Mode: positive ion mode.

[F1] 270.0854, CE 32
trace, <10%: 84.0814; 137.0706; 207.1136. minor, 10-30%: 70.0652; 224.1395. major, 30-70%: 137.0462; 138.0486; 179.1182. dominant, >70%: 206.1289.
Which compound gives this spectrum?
Small ions: 137.0462 C5H5N4O+, 84.0814 C5H10N+, 70.0652 C4H8N+. The spectrum may be mixed. RT = 2.8 min

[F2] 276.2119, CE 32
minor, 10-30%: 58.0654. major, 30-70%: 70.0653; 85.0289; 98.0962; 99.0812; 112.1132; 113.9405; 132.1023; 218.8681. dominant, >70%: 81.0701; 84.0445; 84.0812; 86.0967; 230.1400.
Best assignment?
Small ions: 98.0962 C6H12N+, 86.0967 C5H12N+, 84.0812 C5H10N+, 70.0653 C4H8N+, 58.0654 C3H8N+. The spectrum may be mixed. RT = 3.5 min

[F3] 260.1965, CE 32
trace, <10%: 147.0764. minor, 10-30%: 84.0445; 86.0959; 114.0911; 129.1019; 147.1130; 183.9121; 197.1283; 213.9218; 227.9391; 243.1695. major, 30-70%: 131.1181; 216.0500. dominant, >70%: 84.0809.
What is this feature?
Best ion formula, uncertain: C12H26N3O3+. Class: Carboxylic acids and derivatives. The spectrum may be mixed. RT = 2.1 min.
Annotated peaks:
  243.1695: C12H23N2O3+ loss of NH3
  197.1283: C10H17N2O2+ loss of C2H9NO
  147.1130: C6H15N2O2+ loss of C6H11NO
  147.0764: C5H11N2O3+ loss of C7H15N
  131.1181: C6H15N2O+ loss of C6H11NO2
  129.1019: C6H13N2O+ loss of C6H13NO2
  114.0911: C6H12NO+ loss of C6H14N2O2
  86.0959: C5H12N+ loss of C7H14N2O3
  84.0809: C5H10N+ loss of C7H16N2O3
  84.0445: C4H6NO+ loss of C8H20N2O2

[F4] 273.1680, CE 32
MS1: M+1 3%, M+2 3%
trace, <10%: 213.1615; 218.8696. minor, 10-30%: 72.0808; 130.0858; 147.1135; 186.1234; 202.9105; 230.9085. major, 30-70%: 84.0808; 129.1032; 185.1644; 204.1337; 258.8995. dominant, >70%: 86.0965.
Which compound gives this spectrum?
Small ions: 86.0965 C5H12N+, 84.0808 C5H10N+, 72.0808 C4H10N+. RT = 3.5 min

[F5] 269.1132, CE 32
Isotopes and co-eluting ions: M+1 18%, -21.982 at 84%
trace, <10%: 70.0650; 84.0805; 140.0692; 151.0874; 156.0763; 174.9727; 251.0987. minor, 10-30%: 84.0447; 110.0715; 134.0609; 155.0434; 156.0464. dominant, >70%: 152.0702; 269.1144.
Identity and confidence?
Best ion formula, uncertain: C12H17N2O5+. Another ion of the same compound would help confirm this. RT = 3.5 min.
Annotated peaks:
  269.1144: C12H17N2O5+ (precursor)
  152.0702: C8H10NO2+ loss of C4H7NO3
  151.0874: C8H11N2O+ loss of C4H6O4
  134.0609: C8H8NO+ loss of C4H9NO4
  84.0805: C5H10N+ loss of C7H7NO5
  84.0447: C4H6NO+ loss of C8H11NO4
  70.0650: C4H8N+ loss of C8H9NO5

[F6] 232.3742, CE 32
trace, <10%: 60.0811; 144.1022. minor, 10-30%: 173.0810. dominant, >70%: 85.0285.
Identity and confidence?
No annotation. The spectrum may be mixed. RT = 3.8 min

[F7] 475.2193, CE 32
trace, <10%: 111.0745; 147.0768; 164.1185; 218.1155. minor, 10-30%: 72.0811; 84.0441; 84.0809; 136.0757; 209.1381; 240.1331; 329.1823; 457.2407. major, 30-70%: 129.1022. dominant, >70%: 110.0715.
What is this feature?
Small ions: 164.1185 C9H14N3+, 147.0768 C5H11N2O3+, 136.0757 C8H10NO+, 129.1022 C6H13N2O+, 110.0715 C5H8N3+, 84.0809 C5H10N+, 84.0441 C4H6NO+, 72.0811 C4H10N+. The spectrum may be mixed. RT = 3.5 min

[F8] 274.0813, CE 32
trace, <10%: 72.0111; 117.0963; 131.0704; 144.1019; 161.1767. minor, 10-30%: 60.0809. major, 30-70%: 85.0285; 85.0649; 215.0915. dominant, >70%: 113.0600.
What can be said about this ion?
Candidate ion formulas, none certain: C13H12N3O4+ 0.10; C9H18NNaO5P+ 0.09. Small ions: 131.0704 C6H11O3+, 113.0600 C6H9O2+, 85.0649 C5H9O+, 85.0285 C4H5O2+, 60.0809 C3H10N+. The spectrum may be mixed. RT = 3.3 min

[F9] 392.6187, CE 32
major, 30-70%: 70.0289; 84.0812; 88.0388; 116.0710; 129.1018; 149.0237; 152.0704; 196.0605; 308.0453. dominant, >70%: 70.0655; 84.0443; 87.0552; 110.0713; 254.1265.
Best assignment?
Small ions: 152.0704 C8H10NO2+, 116.0710 C5H10NO2+, 110.0713 C5H8N3+, 88.0388 C3H6NO2+, 87.0552 C3H7N2O+, 84.0812 C5H10N+, 84.0443 C4H6NO+, 70.0655 C4H8N+, 70.0289 C3H4NO+. The spectrum may be mixed. RT = 2.3 min

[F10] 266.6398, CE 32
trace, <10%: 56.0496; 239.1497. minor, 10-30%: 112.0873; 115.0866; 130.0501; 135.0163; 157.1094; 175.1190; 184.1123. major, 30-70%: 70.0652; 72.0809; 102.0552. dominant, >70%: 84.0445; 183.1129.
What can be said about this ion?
Likely multiply charged ion. Another ion of the same compound would help confirm this. The spectrum may be mixed. RT = 2.0 min

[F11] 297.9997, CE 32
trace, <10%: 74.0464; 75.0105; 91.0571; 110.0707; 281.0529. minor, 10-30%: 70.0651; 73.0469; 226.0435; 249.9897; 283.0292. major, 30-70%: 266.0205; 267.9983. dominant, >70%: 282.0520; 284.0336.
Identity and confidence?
Small ions: 70.0651 C4H8N+. The spectrum may be mixed. RT = 3.1 min

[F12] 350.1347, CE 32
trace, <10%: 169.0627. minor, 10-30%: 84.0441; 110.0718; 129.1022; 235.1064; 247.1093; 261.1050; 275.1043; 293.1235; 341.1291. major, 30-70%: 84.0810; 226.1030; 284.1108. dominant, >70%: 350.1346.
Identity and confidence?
Small ions: 129.1022 C6H13N2O+, 84.0810 C5H10N+, 84.0441 C4H6NO+. The spectrum may be mixed. RT = 2.2 min

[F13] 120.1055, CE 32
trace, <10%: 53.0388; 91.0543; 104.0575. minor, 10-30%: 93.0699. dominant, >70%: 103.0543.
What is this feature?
Not annotated. The spectrum may be mixed. RT = 3.4 min

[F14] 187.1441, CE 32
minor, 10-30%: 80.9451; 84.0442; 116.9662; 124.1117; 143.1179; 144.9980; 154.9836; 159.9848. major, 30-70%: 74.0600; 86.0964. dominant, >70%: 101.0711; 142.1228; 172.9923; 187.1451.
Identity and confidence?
Composition C9H19N2O2+; not identified further. RT = 3.8 min.
Annotated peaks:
  187.1451: C9H19N2O2+ (precursor)
  143.1179: C7H15N2O+ loss of C2H4O
  142.1228: C8H16NO+ loss of CH3NO
  124.1117: C8H14N+ loss of CH5NO2
  101.0711: C4H9N2O+ loss of C5H10O
  86.0964: C5H12N+ loss of C4H7NO2
  84.0442: C4H6NO+ loss of C5H13NO
  74.0600: C3H8NO+ loss of C6H11NO

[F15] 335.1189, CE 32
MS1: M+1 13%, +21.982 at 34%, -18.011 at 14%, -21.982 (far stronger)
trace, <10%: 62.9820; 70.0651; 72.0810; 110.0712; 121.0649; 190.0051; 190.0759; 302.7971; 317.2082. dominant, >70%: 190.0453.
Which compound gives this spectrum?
Small ions: 121.0649 C8H9O+, 110.0712 C5H8N3+. RT = 2.6 min

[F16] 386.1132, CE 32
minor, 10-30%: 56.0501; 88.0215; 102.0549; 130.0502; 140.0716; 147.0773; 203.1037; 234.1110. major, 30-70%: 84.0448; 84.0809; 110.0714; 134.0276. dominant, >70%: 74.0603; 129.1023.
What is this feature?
[M+H]+ of C14H19N5O6S; best candidate, uncertain: NC(CCSCC1OC(n2cnc3c(O)ncnc32)C(O)C1O)C(=O)O. Class: 5'-deoxyribonucleosides. The spectrum may be mixed. RT = 2.6 min.
Annotated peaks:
  234.1110: C11H14N4O2+•
  203.1037: C8H15N2O4+ loss of C6H5N3O2S
  147.0773: C5H11N2O3+
  140.0716: C7H10NO2+
  134.0276: C4H8NO2S+
  130.0502: C5H8NO3+
  129.1023: C6H13N2O+
  110.0714: C5H8N3+
  102.0549: C4H8NO2+
  88.0215: C3H6NS+
  84.0809: C5H10N+
  84.0448: C4H6NO+
  74.0603: C3H8NO+
  56.0501: C3H6N+
Ranked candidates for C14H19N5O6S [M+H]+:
  NC(CCSCC1OC(n2cnc3c(O)ncnc32)C(O)C1O)C(=O)O 0.67
  other 0.33

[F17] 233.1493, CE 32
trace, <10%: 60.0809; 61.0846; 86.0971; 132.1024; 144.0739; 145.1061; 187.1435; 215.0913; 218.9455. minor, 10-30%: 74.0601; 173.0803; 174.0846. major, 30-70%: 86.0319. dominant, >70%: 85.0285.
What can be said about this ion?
Small ions: 85.0285 C4H5O2+, 74.0601 C3H8NO+, 60.0809 C3H10N+. The spectrum may be mixed. RT = 3.9 min

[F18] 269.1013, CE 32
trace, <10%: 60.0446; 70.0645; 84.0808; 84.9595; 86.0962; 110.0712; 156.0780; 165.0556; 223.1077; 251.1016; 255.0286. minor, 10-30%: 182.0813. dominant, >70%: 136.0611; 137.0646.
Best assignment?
Small ions: 110.0712 C5H8N3+, 60.0446 C2H6NO+. The spectrum may be mixed. RT = 2.7 min

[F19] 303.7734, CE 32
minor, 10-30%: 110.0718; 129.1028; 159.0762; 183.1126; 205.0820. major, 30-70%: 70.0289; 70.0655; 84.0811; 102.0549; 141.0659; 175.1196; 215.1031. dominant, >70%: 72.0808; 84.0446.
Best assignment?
Small ions: 102.0549 C4H8NO2+, 84.0811 C5H10N+, 84.0446 C4H6NO+, 72.0808 C4H10N+, 70.0655 C4H8N+, 70.0289 C3H4NO+. The spectrum may be mixed. RT = 2.9 min

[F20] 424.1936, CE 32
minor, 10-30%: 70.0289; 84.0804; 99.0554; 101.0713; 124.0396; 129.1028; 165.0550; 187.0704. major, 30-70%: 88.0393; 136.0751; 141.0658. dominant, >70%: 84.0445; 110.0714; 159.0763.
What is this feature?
Candidate ion formulas, none certain: C17H26N7O6+ 0.09. Small ions: 159.0763 C6H11N2O3+, 141.0658 C6H9N2O2+, 129.1028 C6H13N2O+, 124.0396 C6H6NO2+, 110.0714 C5H8N3+, 101.0713 C4H9N2O+, 99.0554 C4H7N2O+, 88.0393 C3H6NO2+, 84.0804 C5H10N+, 84.0445 C4H6NO+, 70.0289 C3H4NO+. The spectrum may be mixed. RT = 3.3 min

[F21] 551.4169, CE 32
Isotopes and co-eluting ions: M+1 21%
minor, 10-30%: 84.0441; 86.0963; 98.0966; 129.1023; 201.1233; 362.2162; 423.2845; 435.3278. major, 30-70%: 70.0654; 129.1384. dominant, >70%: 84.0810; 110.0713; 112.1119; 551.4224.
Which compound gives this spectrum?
Candidate ion formulas, none certain: C30H55N4O5+ 0.47. Small ions: 129.1384 C7H17N2+, 129.1023 C6H13N2O+, 112.1119 C7H14N+, 110.0713 C5H8N3+, 98.0966 C6H12N+, 86.0963 C5H12N+, 84.0810 C5H10N+, 84.0441 C4H6NO+, 70.0654 C4H8N+. RT = 3.9 min

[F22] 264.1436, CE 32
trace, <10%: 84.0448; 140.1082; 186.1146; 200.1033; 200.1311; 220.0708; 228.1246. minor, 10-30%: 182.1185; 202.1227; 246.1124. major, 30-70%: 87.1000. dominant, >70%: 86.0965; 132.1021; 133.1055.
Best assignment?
Losses from the precursor: C5H8O4 to 132.1021. Small ions: 132.1021 C6H14NO2+, 86.0965 C5H12N+. The spectrum may be mixed. RT = 1.9 min

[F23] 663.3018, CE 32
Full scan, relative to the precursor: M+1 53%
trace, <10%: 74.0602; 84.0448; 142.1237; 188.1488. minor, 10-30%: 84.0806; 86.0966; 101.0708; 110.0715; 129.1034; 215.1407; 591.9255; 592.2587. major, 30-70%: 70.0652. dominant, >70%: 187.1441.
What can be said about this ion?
Small ions: 110.0715 C5H8N3+, 101.0708 C4H9N2O+, 86.0966 C5H12N+, 84.0806 C5H10N+, 84.0448 C4H6NO+, 74.0602 C3H8NO+, 70.0652 C4H8N+. RT = 3.8 min

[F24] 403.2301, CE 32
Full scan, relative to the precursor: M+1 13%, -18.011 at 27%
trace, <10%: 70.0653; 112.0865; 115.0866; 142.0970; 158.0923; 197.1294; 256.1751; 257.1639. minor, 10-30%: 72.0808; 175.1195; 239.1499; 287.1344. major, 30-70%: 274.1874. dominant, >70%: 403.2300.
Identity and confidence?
Tentatively Val-Arg-Glu, CC(C)C(N)C(=O)NC(CCCN=C(N)N)C(=O)NC(CCC(=O)O)C(=O)O or a related isomer (C16H30N6O6, [M+H]+). Class: Polypeptides. RT = 2.1 min.
Annotated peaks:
  403.2300: C16H31N6O6+ (precursor)
  287.1344: C11H19N4O5+ loss of C5H12N2O
  274.1874: C11H24N5O3+ loss of C5H7NO3
  197.1294: C10H17N2O2+
  175.1195: C6H15N4O2+
  158.0923: C6H12N3O2+
  142.0970: C6H12N3O+
  115.0866: C5H11N2O+
  112.0865: C5H10N3+
  72.0808: C4H10N+
  70.0653: C4H8N+
Ranked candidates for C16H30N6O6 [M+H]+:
  Val-Arg-Glu, CC(C)C(N)C(=O)NC(CCCN=C(N)N)C(=O)NC(CCC(=O)O)C(=O)O 0.22
  other 0.78

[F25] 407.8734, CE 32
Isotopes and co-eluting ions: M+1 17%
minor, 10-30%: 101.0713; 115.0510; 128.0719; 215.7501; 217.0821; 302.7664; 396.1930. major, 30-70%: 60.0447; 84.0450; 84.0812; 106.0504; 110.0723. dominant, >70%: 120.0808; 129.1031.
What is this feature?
Small ions: 120.0808 C8H10N+, 106.0504 C3H8NO3+, 101.0713 C4H9N2O+, 84.0812 C5H10N+, 84.0450 C4H6NO+, 60.0447 C2H6NO+. RT = 2.2 min

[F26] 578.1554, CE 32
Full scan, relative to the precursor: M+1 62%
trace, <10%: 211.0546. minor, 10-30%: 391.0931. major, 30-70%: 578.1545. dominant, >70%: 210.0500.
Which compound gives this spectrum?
Unknown. RT = 3.4 min

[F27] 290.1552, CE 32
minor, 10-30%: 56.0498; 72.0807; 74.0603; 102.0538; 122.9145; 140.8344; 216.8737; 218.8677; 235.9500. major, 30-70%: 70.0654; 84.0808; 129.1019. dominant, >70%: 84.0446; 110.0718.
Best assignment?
Small ions: 84.0808 C5H10N+, 84.0446 C4H6NO+, 74.0603 C3H8NO+, 72.0807 C4H10N+, 70.0654 C4H8N+, 56.0498 C3H6N+. The spectrum may be mixed. RT = 2.6 min

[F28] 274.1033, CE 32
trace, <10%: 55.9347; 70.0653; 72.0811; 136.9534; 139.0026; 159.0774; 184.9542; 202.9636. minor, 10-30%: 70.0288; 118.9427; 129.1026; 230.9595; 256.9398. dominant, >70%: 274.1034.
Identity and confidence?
Small ions: 129.1026 C6H13N2O+, 72.0811 C4H10N+, 70.0653 C4H8N+, 70.0288 C3H4NO+. The spectrum may be mixed. RT = 1.9 min

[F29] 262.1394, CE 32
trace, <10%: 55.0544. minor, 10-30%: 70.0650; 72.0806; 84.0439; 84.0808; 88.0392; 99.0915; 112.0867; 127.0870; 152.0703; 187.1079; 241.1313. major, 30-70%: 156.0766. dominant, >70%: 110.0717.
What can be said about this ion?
C10H20N3O5+; most likely C10H19N3O5 as [M+H]+. No structure assigned. A better scan would help confirm this. The spectrum may be mixed. RT = 2.7 min.
Annotated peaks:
  187.1079: C8H15N2O3+ loss of C2H5NO2
  156.0766: C6H10N3O2+ loss of C4H10O3
  152.0703: C8H10NO2+ loss of C2H10N2O3
  127.0870: C6H11N2O+ loss of C4H9NO4
  112.0867: C5H10N3+ loss of C5H10O5
  110.0717: C5H8N3+ loss of C5H12O5
  99.0915: C5H11N2+ loss of C5H9NO5
  88.0392: C3H6NO2+ loss of C7H14N2O3
  84.0808: C5H10N+ loss of C5H10N2O5
  84.0439: C4H6NO+ loss of C6H14N2O4
  72.0806: C4H10N+ loss of C6H10N2O5
  70.0650: C4H8N+ loss of C6H12N2O5
  55.0544: C4H7+
Ranked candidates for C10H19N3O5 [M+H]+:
  H-Lys-Asp-OH, NCCCCC(N)C(=O)NC(CC(=O)O)C(=O)O 0.15
  Alpha-Aspartyl-lysine, NCCCCC(NC(=O)C(N)CC(=O)O)C(=O)O 0.03
  other 0.82

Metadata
Species: Homo sapiens
Acquired on: Thermo Q Exactive HF-X Orbitrap
Run details: material: seminal plasma; birth outcome: Not-live birth; clinical group: normal semen quality; seminal quality: NSQ
Project: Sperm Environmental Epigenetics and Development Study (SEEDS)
